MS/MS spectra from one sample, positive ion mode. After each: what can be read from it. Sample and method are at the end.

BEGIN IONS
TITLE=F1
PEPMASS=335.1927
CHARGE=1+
60.045 94 C2H6NO+
86.060 14 C4H8NO+
86.096 12 C5H12N+
90.055 10 C3H8NO2+
114.055 11 C5H8NO2+
173.129 9 C8H17N2O2+
177.087 100 C6H13N2O4+
201.087 22 C8H13N2O4+
272.124 49 C11H18N3O5+ loss of C2H9NO
290.133 10
END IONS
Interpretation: Likely formula C13H23N3O6 ([M+NH4]+, ion C13H27N4O6+). (p = 0.81). Retention time: 1.4 min.

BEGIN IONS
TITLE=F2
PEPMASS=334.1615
60.045 33 C2H6NO+
70.065 12 C4H8N+
72.081 20 C4H10N+
84.081 12 C5H10N+
86.096 80 C5H12N+
87.055 11 C3H7N2O+
128.107 12 C7H14NO+
173.129 100 C8H17N2O2+
201.123 50 C9H17N2O3+
217.082 15 C8H13N2O5+
END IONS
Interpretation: Likely formula C13H23N3O7 ([M+H]+, ion C13H24N3O7+). Likely class: Polypeptides. (p = 0.98). Retention time: 1.3 min.
Ranked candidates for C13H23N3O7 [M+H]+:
- Ser-Leu-Asp, CC(C)CC(NC(=O)C(N)CO)C(=O)NC(CC(=O)O)C(=O)O: 11%
- Ser-Ile-Asp, CCC(C)C(NC(=O)C(N)CO)C(=O)NC(CC(=O)O)C(=O)O: 3%
- not listed: 86%

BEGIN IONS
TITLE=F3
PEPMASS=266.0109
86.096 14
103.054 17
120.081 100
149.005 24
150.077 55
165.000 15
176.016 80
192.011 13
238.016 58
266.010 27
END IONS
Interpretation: Reads as iron adduct ion (FeC10H12NO4+). (p = 0.74). Retention time: 1.6 min.

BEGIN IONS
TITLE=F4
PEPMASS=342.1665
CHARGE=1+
70.065 100 C4H8N+
84.044 6 C4H6NO+
84.081 3
110.071 3
116.071 19 C5H10NO2+
181.097 4
199.108 18 C9H15N2O3+
209.092 3
227.103 37 C10H15N2O4+
342.166 9 C15H24N3O6+ precursor
END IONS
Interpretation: Likely Pro-Glu-Pro, O=C(O)CCC(NC(=O)C1CCCN1)C(=O)N1CCCC1C(=O)O or a close isomer (C15H23N3O6, [M+H]+). Likely class: Polypeptides. (p = 0.73). Retention time: 1.1 min.
Ranked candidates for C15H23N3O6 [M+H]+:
- Pro-Glu-Pro, O=C(O)CCC(NC(=O)C1CCCN1)C(=O)N1CCCC1C(=O)O: 73%
- not listed: 27%

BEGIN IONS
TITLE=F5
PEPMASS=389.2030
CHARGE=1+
83.060 29 C4H7N2+
84.044 61 C4H6NO+
84.081 19 C5H10N+
86.096 100 C5H12N+
100.112 42 C6H14N+
102.055 23 C4H8NO2+
130.050 27 C5H8NO3+
147.077 28 C5H11N2O3+
148.060 31 C5H10NO4+
242.150 25 C11H20N3O3+
END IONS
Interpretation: Tentatively Leu-Glu-Gln, CC(C)CC(N)C(=O)NC(CCC(=O)O)C(=O)NC(CCC(N)=O)C(=O)O or a related isomer (C16H28N4O7, [M+H]+). (p = 0.51). Retention time: 1.4 min.

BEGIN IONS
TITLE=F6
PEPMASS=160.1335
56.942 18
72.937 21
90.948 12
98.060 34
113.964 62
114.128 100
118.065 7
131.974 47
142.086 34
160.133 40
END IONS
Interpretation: The ion is C8H18NO2+. Some main peaks are unassigned, so the spectrum may be mixed. Retention time: 1.2 min.

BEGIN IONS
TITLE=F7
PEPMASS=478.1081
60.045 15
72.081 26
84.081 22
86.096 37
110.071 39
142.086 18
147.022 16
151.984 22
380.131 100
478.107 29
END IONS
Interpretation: Neutral losses: H3PO4 to 380.131. Low-mass fragments fit 142.086 C7H12NO2+, 110.071 C5H8N3+, 86.096 C5H12N+, 84.081 C5H10N+, 72.081 C4H10N+, 60.045 C2H6NO+. Commonly read as 110.071 (histidine immonium), 86.096 (leucine or isoleucine immonium), 84.081 (lysine or pipecolate immonium), though other structures fit. No formula scored well. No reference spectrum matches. Retention time: 1.3 min.

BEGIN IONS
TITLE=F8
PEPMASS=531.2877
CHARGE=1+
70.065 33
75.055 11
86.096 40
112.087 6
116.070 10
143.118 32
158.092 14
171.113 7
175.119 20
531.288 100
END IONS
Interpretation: Low-mass fragments fit 171.113 C8H15N2O2+, 158.092 C6H12N3O2+, 143.118 C7H15N2O+, 116.070 C5H10NO2+, 112.087 C5H10N3+, 86.096 C5H12N+, 75.055 C2H7N2O+, 70.065 C4H8N+. Commonly read as 86.096 (leucine or isoleucine immonium), 70.065 (proline immonium), though other structures fit. No formula scored well. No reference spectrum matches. Retention time: 1.4 min.

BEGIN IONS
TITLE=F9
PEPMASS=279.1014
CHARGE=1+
56.050 48 C3H6N+
61.011 20 C2H5S+
70.065 49 C4H8N+
84.044 94 C4H6NO+
104.053 70 C4H10NS+
130.050 17 C5H8NO3+ (*C(=O)CCC(N)C(=O)O)
133.032 59 C5H9O2S+ (*C(CCSC)C(=O)O)
149.024 100 C8H5O3+
150.059 98 C5H12NO2S+ (*NC(CCSC)C(=O)O)
279.099 27 C10H19N2O5S+ precursor
END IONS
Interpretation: [M+H]+ of C10H18N2O5S, probably gamma-Glutamylmethionine, CSCCC(NC(=O)CCC(N)C(=O)O)C(=O)O. Likely class: Carboxylic acids and derivatives. (p = 0.80). Retention time: 1.3 min.
Ranked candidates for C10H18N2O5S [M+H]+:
- gamma-Glutamylmethionine, CSCCC(NC(=O)CCC(N)C(=O)O)C(=O)O: 80%
- not listed: 20%

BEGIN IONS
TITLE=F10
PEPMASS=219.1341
60.045 100 C2H6NO+
86.096 86 C5H12N+
113.964 50
131.974 29
132.102 55 C6H14NO2+ loss of C3H5NO2
141.959 30
159.969 51
173.128 52 C8H17N2O2+ loss of CH2O2
185.984 13
219.133 20 C9H19N2O4+ precursor
END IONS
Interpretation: Likely Serylleucine, CC(C)CC(NC(=O)C(N)CO)C(=O)O or a close isomer (C9H18N2O4, [M+H]+). Likely class: Carboxylic acids and derivatives. (p = 0.71). Retention time: 1.5 min.
Ranked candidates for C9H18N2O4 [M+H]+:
- Serylleucine, CC(C)CC(NC(=O)C(N)CO)C(=O)O: 47%
- Ser-Ile, CCC(C)C(NC(=O)C(N)CO)C(=O)O: 9%
- not listed: 44%

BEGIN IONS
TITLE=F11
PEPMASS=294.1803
84.081 100 C5H10N+
86.096 22 C5H12N+
88.039 34 C3H6NO2+
120.081 18 C8H10N+
138.055 23 C7H8NO2+
144.102 44 C7H14NO2+
230.139 23
258.134 19
276.144 45
294.181 16 C15H24N3O3+ precursor
END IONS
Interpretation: Likely formula C15H23N3O3 ([M+H]+, ion C15H24N3O3+). (p = 0.86). Retention time: 1.1 min.
Ranked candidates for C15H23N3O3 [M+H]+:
- Lysylphenylalanine, NCCCCC(N)C(=O)NC(Cc1ccccc1)C(=O)O: 47%
- phenylalanyllysine, NCCCCC(NC(=O)C(N)Cc1ccccc1)C(=O)O: 6%
- not listed: 47%

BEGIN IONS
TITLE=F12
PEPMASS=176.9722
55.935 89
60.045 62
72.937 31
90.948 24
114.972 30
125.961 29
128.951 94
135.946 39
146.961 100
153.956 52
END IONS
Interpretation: Likely inorganic or metal-containing ion. (p = 0.80). Retention time: 1.4 min.

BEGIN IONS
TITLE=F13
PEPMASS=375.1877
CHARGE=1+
70.065 19 C4H8N+
72.081 96 C4H10N+
83.060 37 C4H7N2+
84.044 73 C4H6NO+
84.081 30 C5H10N+
86.096 100 C5H12N+
130.050 19 C5H8NO3+
134.045 26 C4H8NO4+
147.076 26 C5H11N2O3+
196.145 20 C10H18N3O+
END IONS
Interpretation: Tentatively Leu-Asp-Gln, CC(C)CC(N)C(=O)NC(CC(=O)O)C(=O)NC(CCC(N)=O)C(=O)O or a related isomer (C15H26N4O7, [M+H]+). Likely class: Polypeptides. (p = 0.52). Retention time: 1.3 min.
Ranked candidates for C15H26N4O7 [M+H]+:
- Leu-Asp-Gln, CC(C)CC(N)C(=O)NC(CC(=O)O)C(=O)NC(CCC(N)=O)C(=O)O: 16%
- not listed: 84%

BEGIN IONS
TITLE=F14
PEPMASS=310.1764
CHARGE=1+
70.065 100 C4H8N+
98.060 13 C5H8NO+
116.071 15 C5H10NO2+
126.055 11 C6H8NO2+
136.076 2
167.119 2
195.113 9 C10H15N2O2+
213.123 40 C10H17N2O3+ loss of C5H7NO
310.176 34 C15H24N3O4+ precursor
END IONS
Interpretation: Likely Pro-Pro-Pro, O=C(O)C1CCCN1C(=O)C1CCCN1C(=O)C1CCCN1 or a close isomer (C15H23N3O4, [M+H]+). Likely class: Polypeptides. (p = 0.79). Retention time: 1.2 min.
Ranked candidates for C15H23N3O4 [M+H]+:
- Pro-Pro-Pro, O=C(O)C1CCCN1C(=O)C1CCCN1C(=O)C1CCCN1: 79%
- not listed: 21%

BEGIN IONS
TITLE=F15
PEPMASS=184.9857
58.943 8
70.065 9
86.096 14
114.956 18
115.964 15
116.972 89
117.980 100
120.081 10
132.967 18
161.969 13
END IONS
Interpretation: Likely inorganic or metal-containing ion. (p = 0.80). Retention time: 1.5 min.

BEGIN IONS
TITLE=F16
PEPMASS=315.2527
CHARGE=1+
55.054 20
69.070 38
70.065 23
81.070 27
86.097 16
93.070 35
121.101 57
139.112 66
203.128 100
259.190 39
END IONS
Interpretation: Neutral losses: C4H8 to 259.190. Low-mass fragments fit 139.112 C9H15O+, 93.070 C7H9+, 86.097 C5H12N+, 81.070 C6H9+, 70.065 C4H8N+, 69.070 C5H9+, 55.054 C4H7+. Commonly read as 86.097 (leucine or isoleucine immonium), 70.065 (proline immonium), though other structures fit. No formula scored well. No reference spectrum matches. Retention time: 1.5 min.

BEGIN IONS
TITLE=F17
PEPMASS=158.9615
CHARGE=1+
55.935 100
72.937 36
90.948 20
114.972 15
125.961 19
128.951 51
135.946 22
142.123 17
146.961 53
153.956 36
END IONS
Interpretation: Likely inorganic or metal-containing ion. (p = 0.80). Retention time: 1.2 min.

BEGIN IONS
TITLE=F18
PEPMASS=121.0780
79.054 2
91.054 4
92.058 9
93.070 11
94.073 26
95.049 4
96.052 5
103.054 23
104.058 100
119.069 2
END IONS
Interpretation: Low-mass fragments fit 93.070 C7H9+. No formula scored well. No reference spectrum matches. Retention time: 1.7 min.

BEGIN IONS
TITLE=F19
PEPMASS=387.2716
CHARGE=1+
60.056 15
70.065 39 C4H8N+
72.081 41 C4H10N+
86.096 46 C5H12N+
116.071 14 C5H10NO2+
156.114 7 C7H14N3O+
158.093 14 C6H12N3O2+
175.119 39 C6H15N4O2+
185.165 12 C10H21N2O+
387.271 100 C17H35N6O4+ precursor
END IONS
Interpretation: Tentatively VIR, CCC(C)C(NC(=O)C(N)C(C)C)C(=O)NC(CCCN=C(N)N)C(=O)O or a related isomer (C17H34N6O4, [M+H]+). Likely class: Polypeptides. (p = 0.52). Retention time: 1.2 min.
Ranked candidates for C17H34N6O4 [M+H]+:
- VIR, CCC(C)C(NC(=O)C(N)C(C)C)C(=O)NC(CCCN=C(N)N)C(=O)O: 18%
- valylleucylarginine, CC(C)CC(NC(=O)C(N)C(C)C)C(=O)NC(CCCN=C(N)N)C(=O)O: 10%
- not listed: 72%

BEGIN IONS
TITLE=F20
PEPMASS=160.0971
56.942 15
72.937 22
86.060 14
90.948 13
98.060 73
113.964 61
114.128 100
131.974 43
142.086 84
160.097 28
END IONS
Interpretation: Likely formula C7H13NO3 ([M+H]+, ion C7H14NO3+). Retention time: 1.2 min.

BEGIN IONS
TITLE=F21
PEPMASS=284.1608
70.065 100 C4H8N+
74.060 3
110.072 2
116.071 31 C5H10NO2+
141.102 29 C7H13N2O+
169.097 37 C8H13N2O2+
187.108 7 C8H15N2O3+ loss of C5H7NO
213.124 7 C10H17N2O3+ loss of C3H5NO
284.161 11 C13H22N3O4+ precursor
END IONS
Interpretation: Likely Ala-Pro-Pro, CC(N)C(=O)N1CCCC1C(=O)N1CCCC1C(=O)O or a close isomer (C13H21N3O4, [M+H]+). (p = 0.77). Retention time: 1.2 min.
Ranked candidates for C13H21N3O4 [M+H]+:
- Ala-Pro-Pro, CC(N)C(=O)N1CCCC1C(=O)N1CCCC1C(=O)O: 77%
- not listed: 23%

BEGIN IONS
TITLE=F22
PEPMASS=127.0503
53.039 2 C4H5+ loss of CH2N2O2
56.050 3 C3H6N+ loss of C2HNO2
81.033 10
81.070 4
82.029 3 C4H4NO+ loss of CH3NO
84.044 11 C4H6NO+ loss of HNCO
109.028 16
109.040 9 C5H5N2O+ loss of H2O
110.024 32 C5H4NO2+ loss of NH3
127.050 100 C5H7N2O2+ precursor
END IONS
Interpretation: [M+H]+ of C5H6N2O2, probably Thymine, Cc1cnc(O)nc1O. Likely class: Diazines. (p = 0.89). Retention time: 1.5 min.
Ranked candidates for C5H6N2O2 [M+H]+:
- Thymine, Cc1cnc(O)nc1O: 89%
- not listed: 11%

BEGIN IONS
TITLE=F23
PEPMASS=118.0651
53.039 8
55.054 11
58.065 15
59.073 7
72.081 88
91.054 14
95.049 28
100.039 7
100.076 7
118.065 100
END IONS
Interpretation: Best ion formula, uncertain: C8H8N+. Retention time: 1.4 min.

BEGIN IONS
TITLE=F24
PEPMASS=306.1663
60.045 32 C2H6NO+
84.081 96 C5H10N+
86.096 83 C5H12N+
104.053 33
116.071 32 C5H10NO2+
129.102 31 C6H13N2O+
130.087 31 C6H12NO2+
173.129 100 C8H17N2O2+
189.087 26 C7H13N2O4+
201.124 36 C9H17N2O3+
END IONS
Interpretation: Likely formula C12H23N3O6 ([M+H]+, ion C12H24N3O6+). This scan alone may not settle the call. (p = 0.81). Retention time: 1.2 min.
Ranked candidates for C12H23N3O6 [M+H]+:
- Ser-Thr-Val, CC(C)C(NC(=O)C(NC(=O)C(N)CO)C(C)O)C(=O)O: 30%
- not listed: 70%

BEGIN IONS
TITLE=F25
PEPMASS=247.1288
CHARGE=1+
55.054 7 C4H7+
72.081 100 C4H10N+ valine immonium
84.044 67 C4H6NO+
86.096 7 C5H12N+
118.086 62 C5H12NO2+ (*NC(C(=O)O)C(C)C)
130.050 11 C5H8NO3+ (*C(=O)CCC(N)C(=O)O)
156.102 5 C8H14NO2+ loss of C2H5NO3
184.097 20 C9H14NO3+ loss of CH5NO2
230.102 12 C10H16NO5+ loss of NH3
247.129 29 C10H19N2O5+ precursor
END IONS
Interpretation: [M+H]+ of C10H18N2O5, probably gamma-glutamylvaline, CC(C)C(NC(=O)CCC(N)C(=O)O)C(=O)O. Likely class: Carboxylic acids and derivatives. (p = 0.71). Retention time: 1.5 min.
Ranked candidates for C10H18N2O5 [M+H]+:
- gamma-glutamylvaline, CC(C)C(NC(=O)CCC(N)C(=O)O)C(=O)O: 71%
- 2-amino-5-[[(1S)-1-carboxybutyl]amino]-5-oxopentanoic acid, CCCC(NC(=O)CCC(N)C(=O)O)C(=O)O: 4%
- not listed: 25%

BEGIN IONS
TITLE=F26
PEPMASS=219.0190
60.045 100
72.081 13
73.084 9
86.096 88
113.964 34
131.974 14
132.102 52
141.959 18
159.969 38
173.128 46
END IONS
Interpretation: Likely inorganic or metal-containing ion. This scan alone may not settle the call. (p = 0.78). Retention time: 1.5 min.

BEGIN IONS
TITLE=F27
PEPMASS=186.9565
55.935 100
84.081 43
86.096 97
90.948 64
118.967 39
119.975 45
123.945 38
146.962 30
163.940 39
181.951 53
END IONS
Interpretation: Likely inorganic or metal-containing ion. (p = 0.80). Retention time: 1.3 min.

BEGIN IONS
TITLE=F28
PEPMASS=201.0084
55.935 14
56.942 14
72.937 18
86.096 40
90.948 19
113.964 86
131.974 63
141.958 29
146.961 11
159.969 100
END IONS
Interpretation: Likely inorganic or metal-containing ion. (p = 0.80). Retention time: 1.5 min.

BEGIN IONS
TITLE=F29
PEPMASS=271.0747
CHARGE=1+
70.065 14 C4H8N+
134.060 47 C8H8NO+
138.019 22 C6H4NO3+
150.055 13 C8H8NO2+
152.071 100 C8H10NO2+
175.087 17 C10H11N2O+ loss of CH4O3S
176.095 21 C10H12N2O+•
219.078 21
227.085 24 C10H15N2O2S+ loss of CO2
271.074 78 C11H15N2O4S+ precursor
END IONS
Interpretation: [M+H]+ of C11H14N2O4S; best candidate, uncertain: Cc1ncc(CO)c(C2NC(C(=O)O)CS2)c1O. (p = 0.53). Retention time: 1.3 min.
Ranked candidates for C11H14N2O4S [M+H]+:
- Cc1ncc(CO)c(C2NC(C(=O)O)CS2)c1O: 53%
- Cc1ncc(CO)c(C=NC(CS)C(=O)O)c1O (in silico): 7%
- not listed: 40%

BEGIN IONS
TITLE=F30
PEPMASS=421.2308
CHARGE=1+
60.045 100 C2H6NO+
84.081 13 C5H10N+
86.060 20 C4H8NO+
86.096 34 C5H12N+
114.055 15 C5H8NO2+
132.102 14 C6H14NO2+
177.087 91 C6H13N2O4+
201.087 23 C8H13N2O4+
272.124 49
290.134 11
END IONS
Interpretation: Best ion formula, uncertain: C20H34N2NaO6+. This ion alone may not settle the call. (p = 0.66). Retention time: 1.2 min.

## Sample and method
Sample origin: Mus musculus
Instrument: Q Exactive
Material: cecum
Extract: 70% methanol
Study: BAAT knockout mouse metabolome
MassIVE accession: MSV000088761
